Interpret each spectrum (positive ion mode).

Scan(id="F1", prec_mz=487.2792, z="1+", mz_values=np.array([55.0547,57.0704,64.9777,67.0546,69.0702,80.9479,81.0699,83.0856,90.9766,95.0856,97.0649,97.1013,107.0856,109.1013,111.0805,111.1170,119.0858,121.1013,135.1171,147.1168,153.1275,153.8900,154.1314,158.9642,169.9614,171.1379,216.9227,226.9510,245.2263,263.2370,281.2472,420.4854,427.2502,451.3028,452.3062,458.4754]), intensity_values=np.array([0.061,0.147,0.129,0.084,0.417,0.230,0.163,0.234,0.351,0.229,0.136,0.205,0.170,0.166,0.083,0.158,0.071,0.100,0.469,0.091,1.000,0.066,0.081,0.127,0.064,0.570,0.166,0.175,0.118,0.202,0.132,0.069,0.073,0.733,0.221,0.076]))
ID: Losses from the precursor: HCl to 451.3028. Low-mass fragments fit 171.1379 C10H19O2+, 153.1275 C10H17O+, 147.1168 C11H15+, 135.1171 C10H15+, 121.1013 C9H13+, 119.0858 C9H11+, 111.1170 C8H15+, 111.0805 C7H11O+, 109.1013 C8H13+, 107.0856 C8H11+, 97.1013 C7H13+, 97.0649 C6H9O+, 95.0856 C7H11+, 83.0856 C6H11+, 81.0699 C6H9+, 69.0702 C5H9+, 67.0546 C5H7+, 57.0704 C4H9+, 55.0547 C4H7+. Formula: undetermined. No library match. Retention 382 s.

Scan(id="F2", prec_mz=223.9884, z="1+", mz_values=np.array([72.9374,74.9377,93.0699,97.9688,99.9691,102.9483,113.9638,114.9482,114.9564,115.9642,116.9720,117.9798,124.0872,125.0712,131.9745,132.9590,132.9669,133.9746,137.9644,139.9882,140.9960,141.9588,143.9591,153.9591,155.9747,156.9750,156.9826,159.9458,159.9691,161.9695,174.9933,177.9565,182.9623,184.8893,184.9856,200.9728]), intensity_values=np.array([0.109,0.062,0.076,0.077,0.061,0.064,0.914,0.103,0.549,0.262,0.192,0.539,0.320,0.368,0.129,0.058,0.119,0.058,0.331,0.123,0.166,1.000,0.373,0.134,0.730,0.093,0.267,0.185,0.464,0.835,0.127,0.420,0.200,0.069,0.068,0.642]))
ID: Reads as inorganic or metal-containing ion. Confidence 0.80. Retention 377 s.

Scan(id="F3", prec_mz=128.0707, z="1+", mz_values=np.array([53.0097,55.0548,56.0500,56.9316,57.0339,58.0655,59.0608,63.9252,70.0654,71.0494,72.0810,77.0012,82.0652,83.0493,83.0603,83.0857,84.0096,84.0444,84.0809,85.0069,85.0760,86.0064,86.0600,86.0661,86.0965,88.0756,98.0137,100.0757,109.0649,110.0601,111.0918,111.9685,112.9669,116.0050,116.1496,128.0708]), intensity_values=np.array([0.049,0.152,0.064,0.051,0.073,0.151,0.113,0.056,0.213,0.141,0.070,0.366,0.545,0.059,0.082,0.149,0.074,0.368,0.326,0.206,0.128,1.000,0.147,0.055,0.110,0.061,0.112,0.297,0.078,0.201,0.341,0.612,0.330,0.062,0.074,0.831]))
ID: Tentative composition C6H10NO2+. Retention 366 s.

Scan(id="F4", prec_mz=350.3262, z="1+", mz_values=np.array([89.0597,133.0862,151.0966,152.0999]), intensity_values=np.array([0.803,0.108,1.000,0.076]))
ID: Tentatively 2-[2-(2-tridecoxyethoxy)ethoxy]ethanol, CCCCCCCCCCCCCOCCOCCOCCO or a related isomer (C19H40O4, [M+NH4]+). Class: Organooxygen compounds. Confidence 0.50. Retention 374 s.
Candidates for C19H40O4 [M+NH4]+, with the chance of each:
  2-[2-(2-tridecoxyethoxy)ethoxy]ethanol, CCCCCCCCCCCCCOCCOCCOCCO, p=50%
  2-[2-(2-tridecan-2-yloxyethoxy)ethoxy]ethanol, CCCCCCCCCCCC(C)OCCOCCOCCO, p=9%
  other, p=41%
Peaks:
  151.0966 C6H15O4+

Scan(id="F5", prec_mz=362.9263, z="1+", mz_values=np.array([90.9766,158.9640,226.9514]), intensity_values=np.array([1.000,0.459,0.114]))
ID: Reads as salt cluster ion (C5H5O10Na6+). Confidence 0.94. Retention 377 s.

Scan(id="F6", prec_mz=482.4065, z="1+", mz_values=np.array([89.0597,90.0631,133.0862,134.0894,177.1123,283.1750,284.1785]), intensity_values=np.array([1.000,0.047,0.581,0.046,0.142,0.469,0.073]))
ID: C25H56NO7+; most likely C25H52O7 as [M+NH4]+. No structure assigned. Class: Organooxygen compounds. Confidence 0.88. Retention 371 s.
Candidates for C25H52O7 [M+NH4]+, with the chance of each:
  CCCCCCCCCCCCCOCCOCCOCCOCCOCCOCCO, p=27%
  CCCCCCCCCCCC(C)OCCOCCOCCOCCOCCOCCO (in silico), p=8%
  other, p=65%
Peaks:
  283.1750 C12H27O7+

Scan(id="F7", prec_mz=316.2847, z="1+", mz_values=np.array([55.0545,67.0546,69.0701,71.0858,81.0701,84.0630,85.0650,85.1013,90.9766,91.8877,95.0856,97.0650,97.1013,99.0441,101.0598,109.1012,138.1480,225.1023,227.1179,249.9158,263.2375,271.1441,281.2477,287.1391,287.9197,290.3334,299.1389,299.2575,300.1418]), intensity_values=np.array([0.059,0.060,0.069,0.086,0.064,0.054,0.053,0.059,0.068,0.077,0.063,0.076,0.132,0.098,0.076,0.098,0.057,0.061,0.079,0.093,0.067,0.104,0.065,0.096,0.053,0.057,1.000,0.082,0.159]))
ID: C18H38NO3+; most likely C18H34O3 as [M+NH4]+. No structure assigned. Some main peaks are unassigned, so the spectrum may be mixed. Retention 366 s.

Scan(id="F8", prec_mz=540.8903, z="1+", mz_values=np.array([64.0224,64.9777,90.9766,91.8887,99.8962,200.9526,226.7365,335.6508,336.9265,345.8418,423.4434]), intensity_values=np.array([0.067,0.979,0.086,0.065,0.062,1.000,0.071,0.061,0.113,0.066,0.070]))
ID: Reads as inorganic or metal-containing ion. Confidence 0.80. Retention 368 s.

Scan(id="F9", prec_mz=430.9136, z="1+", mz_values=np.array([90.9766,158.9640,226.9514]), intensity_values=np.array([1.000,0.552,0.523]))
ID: Reads as salt cluster ion (C6H6O12Na7+). Confidence 0.84. Retention 372 s.

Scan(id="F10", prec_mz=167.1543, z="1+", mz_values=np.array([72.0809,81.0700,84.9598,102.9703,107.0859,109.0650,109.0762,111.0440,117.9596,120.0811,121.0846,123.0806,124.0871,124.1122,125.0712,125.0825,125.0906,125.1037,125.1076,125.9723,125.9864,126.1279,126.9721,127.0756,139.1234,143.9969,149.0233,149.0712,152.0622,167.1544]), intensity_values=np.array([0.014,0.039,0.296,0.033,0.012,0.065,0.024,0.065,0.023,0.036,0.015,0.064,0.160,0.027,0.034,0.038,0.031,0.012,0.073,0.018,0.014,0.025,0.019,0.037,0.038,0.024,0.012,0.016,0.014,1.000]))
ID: Tentative composition C10H19N2+. This spectrum alone may not be enough to confirm it. Retention 381 s.

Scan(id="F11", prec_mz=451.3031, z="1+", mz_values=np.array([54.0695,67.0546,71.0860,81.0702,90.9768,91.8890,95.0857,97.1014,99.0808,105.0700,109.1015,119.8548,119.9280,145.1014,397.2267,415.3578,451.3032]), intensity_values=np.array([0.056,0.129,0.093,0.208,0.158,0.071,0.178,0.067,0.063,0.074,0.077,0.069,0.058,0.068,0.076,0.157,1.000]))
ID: Tentative composition C24H44NaO6+. A better scan would help confirm this. Confidence 0.74. Retention 378 s.
Peaks:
  67.0546 C5H7+
  71.0860 C5H11+
  81.0702 C6H9+
  95.0857 C7H11+
  97.1014 C7H13+
  99.0808 C6H11O+
  105.0700 C8H9+
  109.1015 C8H13+
  145.1014 C11H13+
  451.3032 C24H44NaO6+ precursor

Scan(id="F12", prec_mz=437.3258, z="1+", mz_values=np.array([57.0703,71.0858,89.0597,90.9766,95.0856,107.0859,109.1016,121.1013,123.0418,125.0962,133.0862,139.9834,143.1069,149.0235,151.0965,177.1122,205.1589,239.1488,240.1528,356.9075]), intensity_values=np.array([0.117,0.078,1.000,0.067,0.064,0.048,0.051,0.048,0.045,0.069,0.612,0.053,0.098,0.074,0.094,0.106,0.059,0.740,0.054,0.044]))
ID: Tentative composition C26H45O5+. This ion alone may not settle the call. Confidence 0.51. Retention 370 s.
Peaks:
  57.0703 C4H9+
  71.0858 C5H11+
  95.0856 C7H11+
  107.0859 C8H11+
  109.1016 C8H13+
  121.1013 C9H13+
  125.0962 C8H13O+
  143.1069 C8H15O2+
  149.0235 C8H5O3+
  151.0965 C6H15O4+
  205.1589 C14H21O+

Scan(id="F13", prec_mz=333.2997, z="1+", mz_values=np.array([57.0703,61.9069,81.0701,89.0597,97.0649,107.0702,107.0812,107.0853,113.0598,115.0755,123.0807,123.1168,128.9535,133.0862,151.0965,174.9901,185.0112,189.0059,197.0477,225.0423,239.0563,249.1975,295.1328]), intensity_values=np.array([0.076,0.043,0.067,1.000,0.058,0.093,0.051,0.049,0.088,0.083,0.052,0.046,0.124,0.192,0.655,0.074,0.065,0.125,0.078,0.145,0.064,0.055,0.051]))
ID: Tentatively 2-[2-(2-tridecoxyethoxy)ethoxy]ethanol, CCCCCCCCCCCCCOCCOCCOCCO or a related isomer (C19H40O4, [M+H]+). Class: Organooxygen compounds. Confidence 0.61. Retention 376 s.
Candidates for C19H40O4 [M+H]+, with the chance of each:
  2-[2-(2-tridecoxyethoxy)ethoxy]ethanol, CCCCCCCCCCCCCOCCOCCOCCO, p=61%
  other, p=39%
Peaks:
  57.0703 C4H9+
  81.0701 C6H9+
  97.0649 C6H9O+
  107.0702 C4H11O3+
  107.0853 C8H11+
  113.0598 C6H9O2+
  115.0755 C6H11O2+
  123.0807 C8H11O+
  123.1168 C9H15+
  151.0965 C6H15O4+

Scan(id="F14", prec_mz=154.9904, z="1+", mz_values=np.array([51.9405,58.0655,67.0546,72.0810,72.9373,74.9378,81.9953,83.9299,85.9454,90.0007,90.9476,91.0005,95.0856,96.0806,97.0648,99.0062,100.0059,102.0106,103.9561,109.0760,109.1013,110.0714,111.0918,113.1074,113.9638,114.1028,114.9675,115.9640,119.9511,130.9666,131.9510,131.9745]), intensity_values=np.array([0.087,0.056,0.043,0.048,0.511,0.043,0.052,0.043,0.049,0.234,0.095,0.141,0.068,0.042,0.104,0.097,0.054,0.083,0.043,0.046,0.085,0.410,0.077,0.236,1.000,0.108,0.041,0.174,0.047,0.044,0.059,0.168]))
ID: Reads as iron adduct ion (FeC4H7N2O+). Confidence 0.97. Retention 381 s.

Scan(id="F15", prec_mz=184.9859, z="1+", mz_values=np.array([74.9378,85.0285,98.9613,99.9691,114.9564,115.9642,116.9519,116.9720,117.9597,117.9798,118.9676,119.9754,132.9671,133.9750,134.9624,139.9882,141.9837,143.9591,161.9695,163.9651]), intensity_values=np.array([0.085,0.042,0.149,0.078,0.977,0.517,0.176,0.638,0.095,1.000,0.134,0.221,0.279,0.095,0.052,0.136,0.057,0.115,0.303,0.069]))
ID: Reads as inorganic or metal-containing ion. Confidence 0.80. Retention 368 s.

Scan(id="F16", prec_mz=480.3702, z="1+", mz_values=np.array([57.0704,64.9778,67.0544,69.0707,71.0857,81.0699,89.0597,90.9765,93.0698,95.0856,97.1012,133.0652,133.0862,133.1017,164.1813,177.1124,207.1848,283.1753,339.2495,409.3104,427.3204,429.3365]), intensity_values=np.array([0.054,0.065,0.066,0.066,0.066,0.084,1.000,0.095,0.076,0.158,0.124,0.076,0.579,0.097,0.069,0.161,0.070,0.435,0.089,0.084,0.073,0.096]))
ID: Low-mass fragments fit 133.1017 C10H13+, 133.0862 C6H13O3+, 97.1012 C7H13+, 95.0856 C7H11+, 93.0698 C7H9+, 89.0597 C4H9O2+, 81.0699 C6H9+, 71.0857 C5H11+, 67.0544 C5H7+, 57.0704 C4H9+. Possible markers: 133.0862 (polyethylene glycol unit), 89.0597 (polyethylene glycol unit). Formula: undetermined. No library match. Retention 369 s.

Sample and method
Organism: Homo sapiens
Acquired on: Q Exactive
Study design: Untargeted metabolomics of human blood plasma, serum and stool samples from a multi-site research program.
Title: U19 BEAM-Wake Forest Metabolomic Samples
Keywords: Serum, Plasma, Fecal
MassIVE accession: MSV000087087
